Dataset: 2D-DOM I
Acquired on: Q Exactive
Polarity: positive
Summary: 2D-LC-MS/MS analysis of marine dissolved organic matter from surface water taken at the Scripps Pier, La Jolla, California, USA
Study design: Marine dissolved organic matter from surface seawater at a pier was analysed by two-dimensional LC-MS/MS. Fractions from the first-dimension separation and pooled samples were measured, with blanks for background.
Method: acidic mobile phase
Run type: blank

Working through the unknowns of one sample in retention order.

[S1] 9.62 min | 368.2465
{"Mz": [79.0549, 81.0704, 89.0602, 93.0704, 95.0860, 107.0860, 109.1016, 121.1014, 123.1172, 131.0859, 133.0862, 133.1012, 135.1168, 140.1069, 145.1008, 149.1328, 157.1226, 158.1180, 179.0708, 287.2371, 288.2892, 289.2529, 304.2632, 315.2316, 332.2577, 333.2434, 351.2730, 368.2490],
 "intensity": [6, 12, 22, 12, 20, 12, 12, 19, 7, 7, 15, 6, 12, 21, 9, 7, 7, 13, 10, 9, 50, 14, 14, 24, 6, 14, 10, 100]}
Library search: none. No formula scored well. By mass alone: 158.1180 C8H16NO2+, 157.1226 C9H17O2+, 149.1328 C11H17+, 140.1069 C8H14NO+, 135.1168 C10H15+, 133.1012 C10H13+, 133.0862 C6H13O3+, 131.0859 C10H11+, 123.1172 C9H15+, 121.1014 C9H13+, 109.1016 C8H13+, 107.0860 C8H11+, 95.0860 C7H11+, 93.0704 C7H9+, 89.0602 C4H9O2+, 81.0704 C6H9+, 79.0549 C6H7+. Commonly read as 133.0862 (polyethylene glycol unit), 89.0602 (polyethylene glycol unit), though other structures fit.

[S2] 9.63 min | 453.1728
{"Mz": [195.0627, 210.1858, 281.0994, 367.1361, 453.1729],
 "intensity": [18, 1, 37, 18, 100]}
[M+Na]+ of C20H30O10; a weak lead is CC1CC(=O)OC(C)CC(=O)OC(C)CC(=O)OC(C)CC(=O)OC(C)CC(=O)O1 or something close to it. Class: Carboxylic acids and derivatives. Estimated probability 0.50.
Candidates for C20H30O10 [M+Na]+, with the chance of each: CC1CC(=O)OC(C)CC(=O)OC(C)CC(=O)OC(C)CC(=O)OC(C)CC(=O)O1 (0.32); CCC1OC(=O)C(CC)OC(=O)C(CC)OC(=O)C(CC)OC(=O)C(CC)OC1=O (0.04); something else (0.64)
Peak formulas, by exact mass: 453.1729 = C20H30NaO10+ precursor; 367.1361 = C16H24NaO8+; 281.0994 = C12H18NaO6+; 195.0627 = C8H12NaO4+

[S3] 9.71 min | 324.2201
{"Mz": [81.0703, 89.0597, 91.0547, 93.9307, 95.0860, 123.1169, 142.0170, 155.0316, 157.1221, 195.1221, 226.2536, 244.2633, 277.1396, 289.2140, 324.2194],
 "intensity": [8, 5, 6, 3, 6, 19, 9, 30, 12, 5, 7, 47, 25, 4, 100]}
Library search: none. No formula scored well. Mass differences fit SO3 to 244.2633. By mass alone: 123.1169 C9H15+, 95.0860 C7H11+, 91.0547 C7H7+, 89.0597 C4H9O2+, 81.0703 C6H9+.

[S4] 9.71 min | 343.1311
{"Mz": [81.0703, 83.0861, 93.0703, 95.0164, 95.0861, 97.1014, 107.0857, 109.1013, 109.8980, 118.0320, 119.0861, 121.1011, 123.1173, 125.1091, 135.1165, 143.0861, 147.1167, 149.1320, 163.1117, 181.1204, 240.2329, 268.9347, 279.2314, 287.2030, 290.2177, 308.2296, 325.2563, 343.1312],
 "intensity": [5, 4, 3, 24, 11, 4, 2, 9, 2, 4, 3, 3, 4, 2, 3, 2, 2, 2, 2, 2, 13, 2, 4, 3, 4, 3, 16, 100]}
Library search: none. No formula scored well. By mass alone: 163.1117 C11H15O+, 147.1167 C11H15+, 143.0861 C11H11+, 123.1173 C9H15+, 121.1011 C9H13+, 119.0861 C9H11+, 109.1013 C8H13+, 107.0857 C8H11+, 97.1014 C7H13+, 95.0861 C7H11+, 93.0703 C7H9+, 83.0861 C6H11+, 81.0703 C6H9+.

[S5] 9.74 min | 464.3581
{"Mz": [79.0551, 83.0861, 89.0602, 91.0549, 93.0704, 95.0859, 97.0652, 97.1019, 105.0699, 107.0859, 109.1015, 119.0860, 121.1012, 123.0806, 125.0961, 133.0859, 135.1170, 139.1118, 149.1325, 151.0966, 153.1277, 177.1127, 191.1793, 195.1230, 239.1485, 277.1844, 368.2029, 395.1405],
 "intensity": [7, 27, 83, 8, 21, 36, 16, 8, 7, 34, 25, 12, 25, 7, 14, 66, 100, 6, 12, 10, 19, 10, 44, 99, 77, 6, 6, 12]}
Likely formula C24H46O7 ([M+NH4]+, ion C24H50NO7+). Estimated probability 0.86.
Peak formulas, by exact mass: 239.1485 = C10H23O6+; 195.1230 = C8H19O5+; 191.1793 = C14H23+; 153.1277 = C10H17O+; 151.0966 = C6H15O4+; 149.1325 = C11H17+; 139.1118 = C9H15O+; 135.1170 = C10H15+; 125.0961 = C8H13O+; 123.0806 = C8H11O+; 121.1012 = C9H13+; 119.0860 = C9H11+; 109.1015 = C8H13+; 107.0859 = C8H11+; 105.0699 = C8H9+; 97.1019 = C7H13+; 97.0652 = C6H9O+; 95.0859 = C7H11+; 93.0704 = C7H9+; 91.0549 = C7H7+; 83.0861 = C6H11+; 79.0551 = C6H7+

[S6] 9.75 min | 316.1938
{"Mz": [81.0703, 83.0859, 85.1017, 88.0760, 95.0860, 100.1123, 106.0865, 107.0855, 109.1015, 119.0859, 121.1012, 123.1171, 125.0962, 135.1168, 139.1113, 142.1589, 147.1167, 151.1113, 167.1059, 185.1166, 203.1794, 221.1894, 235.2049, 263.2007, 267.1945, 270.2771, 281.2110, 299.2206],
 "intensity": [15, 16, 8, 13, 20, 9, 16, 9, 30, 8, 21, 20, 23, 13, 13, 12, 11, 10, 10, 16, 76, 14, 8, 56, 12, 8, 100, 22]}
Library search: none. No formula scored well. By mass alone: 142.1589 C9H20N+, 135.1168 C10H15+, 125.0962 C8H13O+, 123.1171 C9H15+, 121.1012 C9H13+, 109.1015 C8H13+, 107.0855 C8H11+, 106.0865 C4H12NO2+, 100.1123 C6H14N+, 95.0860 C7H11+, 88.0760 C4H10NO+, 85.1017 C6H13+, 83.0859 C6H11+, 81.0703 C6H9+.

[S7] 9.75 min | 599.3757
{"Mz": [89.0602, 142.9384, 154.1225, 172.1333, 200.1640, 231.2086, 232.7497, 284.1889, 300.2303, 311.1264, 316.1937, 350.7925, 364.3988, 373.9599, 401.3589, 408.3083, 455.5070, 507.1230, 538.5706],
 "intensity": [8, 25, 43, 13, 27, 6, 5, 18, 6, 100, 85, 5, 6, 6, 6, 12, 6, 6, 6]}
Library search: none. No formula scored well. By mass alone: 172.1333 C9H18NO2+, 154.1225 C9H16NO+, 89.0602 C4H9O2+.

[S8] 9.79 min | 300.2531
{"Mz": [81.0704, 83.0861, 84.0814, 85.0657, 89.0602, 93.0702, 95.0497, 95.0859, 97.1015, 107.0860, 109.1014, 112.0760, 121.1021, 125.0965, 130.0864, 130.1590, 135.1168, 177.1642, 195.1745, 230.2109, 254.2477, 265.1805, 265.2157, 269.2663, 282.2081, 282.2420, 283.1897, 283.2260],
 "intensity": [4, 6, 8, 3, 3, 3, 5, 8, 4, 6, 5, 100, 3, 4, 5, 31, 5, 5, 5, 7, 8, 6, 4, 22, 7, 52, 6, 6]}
Likely formula C17H33NO3 ([M+H]+, ion C17H34NO3+). Estimated probability 0.84.
Peak formulas, by exact mass: 254.2477 = C16H32NO+; 230.2109 = C13H28NO2+; 195.1745 = C13H23O+; 135.1168 = C10H15+; 130.1590 = C8H20N+; 130.0864 = C6H12NO2+; 125.0965 = C8H13O+; 112.0760 = C6H10NO+; 109.1014 = C8H13+; 107.0860 = C8H11+; 95.0859 = C7H11+; 95.0497 = C6H7O+; 84.0814 = C5H10N+; 83.0861 = C6H11+; 81.0704 = C6H9+

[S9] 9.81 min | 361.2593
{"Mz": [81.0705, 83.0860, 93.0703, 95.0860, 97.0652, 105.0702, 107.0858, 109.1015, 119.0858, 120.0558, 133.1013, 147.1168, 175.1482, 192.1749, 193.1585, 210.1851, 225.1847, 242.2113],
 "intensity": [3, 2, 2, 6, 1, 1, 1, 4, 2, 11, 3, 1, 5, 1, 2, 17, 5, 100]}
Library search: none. Candidate ion formulas, none certain: C20H33N4O2+, score 0.76. Assuming C20H33N4O2+: assigned ions: 242.2113 C14H28NO2+, 225.1847 C14H25O2+, 210.1851 C13H24NO+, 175.1482 C13H19+, 120.0558 C6H6N3+, 109.1015 C8H13+, 95.0860 C7H11+.

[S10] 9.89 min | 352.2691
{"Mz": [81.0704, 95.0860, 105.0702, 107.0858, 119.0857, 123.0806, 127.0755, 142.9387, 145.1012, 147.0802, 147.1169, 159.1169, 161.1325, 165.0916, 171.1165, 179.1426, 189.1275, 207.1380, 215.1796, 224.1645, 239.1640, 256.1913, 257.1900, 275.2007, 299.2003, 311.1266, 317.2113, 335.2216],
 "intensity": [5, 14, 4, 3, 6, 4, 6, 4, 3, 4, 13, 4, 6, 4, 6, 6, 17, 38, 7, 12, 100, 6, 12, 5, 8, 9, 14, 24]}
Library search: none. Candidate ion formulas, none certain: C17H38NO6+, score 0.29. By mass alone: 147.1169 C11H15+, 127.0755 C7H11O2+, 119.0857 C9H11+, 95.0860 C7H11+, 81.0704 C6H9+.

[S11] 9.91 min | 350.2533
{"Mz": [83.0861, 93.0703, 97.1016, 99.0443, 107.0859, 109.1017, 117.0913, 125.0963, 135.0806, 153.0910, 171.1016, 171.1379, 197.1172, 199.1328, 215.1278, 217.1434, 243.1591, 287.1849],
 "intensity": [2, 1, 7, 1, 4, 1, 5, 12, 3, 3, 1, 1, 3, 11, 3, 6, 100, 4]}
Best ion formula, uncertain: C17H36NO6+. Another ion of the same compound would help confirm this. Much of the strong signal is not assigned to this ion.

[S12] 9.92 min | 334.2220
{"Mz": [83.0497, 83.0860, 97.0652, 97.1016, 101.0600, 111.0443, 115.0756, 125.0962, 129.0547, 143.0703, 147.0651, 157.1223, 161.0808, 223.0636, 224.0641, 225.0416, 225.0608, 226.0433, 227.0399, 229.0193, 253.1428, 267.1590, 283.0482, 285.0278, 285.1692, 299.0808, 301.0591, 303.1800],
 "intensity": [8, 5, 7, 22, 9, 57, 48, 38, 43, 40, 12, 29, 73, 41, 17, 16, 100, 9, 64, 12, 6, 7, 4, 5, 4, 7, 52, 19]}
Likely formula C16H28O6 ([M+NH4]+, ion C16H32NO6+). Class: Fatty Acyls. Estimated probability 0.94.
Peak formulas, by exact mass: 303.1800 = C15H27O6+; 285.1692 = C15H25O5+; 267.1590 = C15H23O4+; 161.0808 = C7H13O4+; 157.1223 = C9H17O2+; 147.0651 = C6H11O4+; 143.0703 = C7H11O3+; 129.0547 = C6H9O3+; 125.0962 = C8H13O+; 115.0756 = C6H11O2+; 111.0443 = C6H7O2+; 101.0600 = C5H9O2+; 97.1016 = C7H13+; 97.0652 = C6H9O+; 83.0860 = C6H11+; 83.0497 = C5H7O+

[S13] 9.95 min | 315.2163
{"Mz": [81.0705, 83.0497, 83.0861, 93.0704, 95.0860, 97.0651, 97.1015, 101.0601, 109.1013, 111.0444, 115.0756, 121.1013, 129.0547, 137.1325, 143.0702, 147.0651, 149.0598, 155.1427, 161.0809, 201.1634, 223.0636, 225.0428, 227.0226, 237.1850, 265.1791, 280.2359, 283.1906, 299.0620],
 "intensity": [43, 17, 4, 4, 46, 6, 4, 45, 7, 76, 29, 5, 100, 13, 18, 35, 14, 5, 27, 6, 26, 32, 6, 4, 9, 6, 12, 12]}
Likely formula C17H30O5 ([M+H]+, ion C17H31O5+). Estimated probability 0.86.
Peak formulas, by exact mass: 283.1906 = C16H27O4+; 237.1850 = C15H25O2+; 201.1634 = C15H21+; 161.0809 = C7H13O4+; 155.1427 = C10H19O+; 149.0598 = C9H9O2+; 147.0651 = C6H11O4+; 143.0702 = C7H11O3+; 137.1325 = C10H17+; 129.0547 = C6H9O3+; 121.1013 = C9H13+; 115.0756 = C6H11O2+; 111.0444 = C6H7O2+; 109.1013 = C8H13+; 101.0601 = C5H9O2+; 97.0651 = C6H9O+; 95.0860 = C7H11+; 93.0704 = C7H9+; 83.0497 = C5H7O+; 81.0705 = C6H9+

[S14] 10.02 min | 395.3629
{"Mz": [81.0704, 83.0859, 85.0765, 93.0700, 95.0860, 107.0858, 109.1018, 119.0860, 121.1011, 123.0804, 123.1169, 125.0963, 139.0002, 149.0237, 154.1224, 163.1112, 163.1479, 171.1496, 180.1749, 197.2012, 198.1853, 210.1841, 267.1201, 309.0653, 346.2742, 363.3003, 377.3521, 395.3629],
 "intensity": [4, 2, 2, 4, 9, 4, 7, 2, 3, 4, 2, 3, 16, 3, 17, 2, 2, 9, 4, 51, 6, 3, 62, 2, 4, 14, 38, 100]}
Best ion formula, uncertain: C24H47N2O2+.

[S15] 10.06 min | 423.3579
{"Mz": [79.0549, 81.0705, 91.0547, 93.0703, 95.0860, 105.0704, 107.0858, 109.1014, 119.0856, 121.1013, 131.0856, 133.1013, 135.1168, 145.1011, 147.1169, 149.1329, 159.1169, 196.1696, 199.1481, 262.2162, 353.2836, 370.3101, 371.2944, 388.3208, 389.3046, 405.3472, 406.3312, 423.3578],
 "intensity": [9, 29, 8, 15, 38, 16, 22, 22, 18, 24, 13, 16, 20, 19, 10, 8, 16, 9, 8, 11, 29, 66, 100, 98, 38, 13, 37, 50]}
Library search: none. Candidate ion formulas, none certain: C25H47N2O3+, score 0.97. If right, neutral C25H46N2O3, [M+H]+. Assuming C25H47N2O3+: fragments: 406.3312 C25H44NO3+, 405.3472 C25H45N2O2+, 388.3208 C25H42NO2+, 370.3101 C25H40NO+, 262.2162 C17H28NO+, 199.1481 C15H19+, 196.1696 C12H22NO+, 159.1169 C12H15+, 149.1329 C11H17+, 147.1169 C11H15+, 145.1011 C11H13+, 135.1168 C10H15+, 133.1013 C10H13+, 131.0856 C10H11+, 121.1013 C9H13+, 119.0856 C9H11+, 109.1014 C8H13+, 107.0858 C8H11+, 105.0704 C8H9+, 95.0860 C7H11+, 93.0703 C7H9+, 91.0547 C7H7+, 81.0705 C6H9+, 79.0549 C6H7+. Mass differences fit H2O + NH3 to 388.3208.

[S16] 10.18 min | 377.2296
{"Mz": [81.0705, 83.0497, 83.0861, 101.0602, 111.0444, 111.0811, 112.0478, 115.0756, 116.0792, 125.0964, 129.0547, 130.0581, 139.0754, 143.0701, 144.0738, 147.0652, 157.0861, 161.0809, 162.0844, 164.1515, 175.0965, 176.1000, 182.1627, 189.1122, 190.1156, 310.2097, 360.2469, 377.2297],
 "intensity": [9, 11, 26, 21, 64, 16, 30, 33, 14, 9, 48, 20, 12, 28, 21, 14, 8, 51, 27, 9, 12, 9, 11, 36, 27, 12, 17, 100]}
Likely formula C20H34O5 ([M+Na]+, ion C20H34NaO5+). Estimated probability 0.84.
Peak formulas, by exact mass: 377.2297 = C20H34NaO5+ precursor; 189.1122 = C9H17O4+; 175.0965 = C8H15O4+; 161.0809 = C7H13O4+; 157.0861 = C8H13O3+; 147.0652 = C6H11O4+; 143.0701 = C7H11O3+; 139.0754 = C8H11O2+; 129.0547 = C6H9O3+; 125.0964 = C8H13O+; 115.0756 = C6H11O2+; 111.0811 = C7H11O+; 111.0444 = C6H7O2+; 101.0602 = C5H9O2+; 83.0861 = C6H11+; 83.0497 = C5H7O+; 81.0705 = C6H9+

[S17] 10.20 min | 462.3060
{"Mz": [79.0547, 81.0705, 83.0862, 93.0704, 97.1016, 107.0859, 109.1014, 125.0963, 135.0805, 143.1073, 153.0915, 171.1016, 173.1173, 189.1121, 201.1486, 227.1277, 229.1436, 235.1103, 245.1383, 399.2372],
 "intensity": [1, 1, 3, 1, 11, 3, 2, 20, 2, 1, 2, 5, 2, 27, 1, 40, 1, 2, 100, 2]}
Best ion formula, uncertain: C23H44NO8+. Estimated probability 0.61.
Peak formulas, by exact mass: 245.1383 = C12H21O5+; 227.1277 = C12H19O4+; 189.1121 = C9H17O4+; 171.1016 = C9H15O3+; 125.0963 = C8H13O+; 97.1016 = C7H13+

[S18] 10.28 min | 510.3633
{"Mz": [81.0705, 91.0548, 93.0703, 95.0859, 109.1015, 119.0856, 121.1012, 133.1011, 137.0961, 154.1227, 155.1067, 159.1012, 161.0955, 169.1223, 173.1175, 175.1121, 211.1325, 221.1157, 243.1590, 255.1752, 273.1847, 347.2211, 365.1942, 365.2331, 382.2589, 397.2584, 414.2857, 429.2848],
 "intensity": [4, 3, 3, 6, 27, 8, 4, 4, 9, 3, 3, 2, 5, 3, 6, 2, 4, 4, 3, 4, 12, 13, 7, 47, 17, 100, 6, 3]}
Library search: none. No formula scored well. By mass alone: 173.1175 C9H17O3+, 137.0961 C9H13O+, 119.0856 C9H11+, 109.1015 C8H13+, 95.0859 C7H11+.

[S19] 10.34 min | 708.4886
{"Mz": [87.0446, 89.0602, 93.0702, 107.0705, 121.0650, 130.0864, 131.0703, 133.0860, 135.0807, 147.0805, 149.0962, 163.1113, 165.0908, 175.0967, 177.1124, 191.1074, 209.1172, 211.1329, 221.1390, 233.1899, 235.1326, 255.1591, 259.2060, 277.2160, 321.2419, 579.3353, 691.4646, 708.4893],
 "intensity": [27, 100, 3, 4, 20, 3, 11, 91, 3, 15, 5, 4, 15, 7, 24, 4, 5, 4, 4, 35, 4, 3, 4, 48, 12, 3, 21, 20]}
[M+NH4]+ of C36H66O12; best candidate, uncertain: Octoxynol-11, CC(C)(C)CC(C)(C)c1ccc(OCCOCCOCCOCCOCCOCCOCCOCCOCCOCCOCCO)cc1. Estimated probability 0.58.
Candidates for C36H66O12 [M+NH4]+, with the chance of each: Octoxynol-11, CC(C)(C)CC(C)(C)c1ccc(OCCOCCOCCOCCOCCOCCOCCOCCOCCOCCOCCO)cc1 (0.58); CCCCCCCCc1ccc(OCCOCCOCCOCCOCCOCCOCCOCCOCCOCCOCCO)cc1 (0.08); something else (0.34)
Peak formulas, by exact mass: 708.4893 = C36H70NO12+ precursor; 691.4646 = C36H67O12+; 277.2160 = C18H29O2+; 259.2060 = C18H27O+; 233.1899 = C16H25O+; 209.1172 = C12H17O3+; 191.1074 = C12H15O2+; 177.1124 = C8H17O4+; 175.0967 = C8H15O4+; 165.0908 = C10H13O2+; 163.1113 = C11H15O+; 149.0962 = C10H13O+; 147.0805 = C10H11O+; 133.0860 = C6H13O3+; 131.0703 = C6H11O3+; 121.0650 = C8H9O+; 107.0705 = C4H11O3+; 89.0602 = C4H9O2+; 87.0446 = C4H7O2+
